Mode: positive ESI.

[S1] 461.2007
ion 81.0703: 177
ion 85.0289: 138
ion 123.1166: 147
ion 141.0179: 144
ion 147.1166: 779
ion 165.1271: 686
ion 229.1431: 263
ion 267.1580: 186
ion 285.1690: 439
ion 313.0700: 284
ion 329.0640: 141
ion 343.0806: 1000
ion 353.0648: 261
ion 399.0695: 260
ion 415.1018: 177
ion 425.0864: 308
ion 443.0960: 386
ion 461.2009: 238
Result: Best ion formula, uncertain: C21H33O11+. A better scan would help confirm this. Observed at 5.4 min.

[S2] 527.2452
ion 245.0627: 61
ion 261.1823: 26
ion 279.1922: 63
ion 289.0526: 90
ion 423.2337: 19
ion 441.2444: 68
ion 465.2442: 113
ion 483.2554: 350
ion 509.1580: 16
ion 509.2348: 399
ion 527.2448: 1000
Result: Ion C24H40NaO11+, likely [M+Na]+ of C24H40O11; structure open. Confidence 0.74. Observed at 5.4 min.
Annotated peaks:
- m/z 245.0627 C8H14NaO7+
- m/z 261.1823 C15H26NaO2+
- m/z 279.1922 C15H28NaO3+
- m/z 289.0526 C9H14NaO9+
- m/z 423.2337 C21H36NaO7+
- m/z 441.2444 C21H38NaO8+ (loss of C3H2O3)
- m/z 465.2442 C23H38NaO8+ (loss of CH2O3)
- m/z 483.2554 C23H40NaO9+ (loss of CO2)
- m/z 509.2348 C24H38NaO10+ (loss of H2O)
- m/z 527.2448 C24H40NaO11+ precursor

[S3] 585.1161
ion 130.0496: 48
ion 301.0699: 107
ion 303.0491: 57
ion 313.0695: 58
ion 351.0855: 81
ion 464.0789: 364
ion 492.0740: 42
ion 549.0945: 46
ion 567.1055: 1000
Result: Precursor loses H2O to 567.1055. Tentative formulas, best first: C27H25N2O11S+ 0.17. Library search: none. Observed at 5.3 min.

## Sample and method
Species: Senna alexandrina
Instrument: Orbitrap Fusion
This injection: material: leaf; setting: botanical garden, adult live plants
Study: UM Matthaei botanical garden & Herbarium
Keywords: Plant peptides
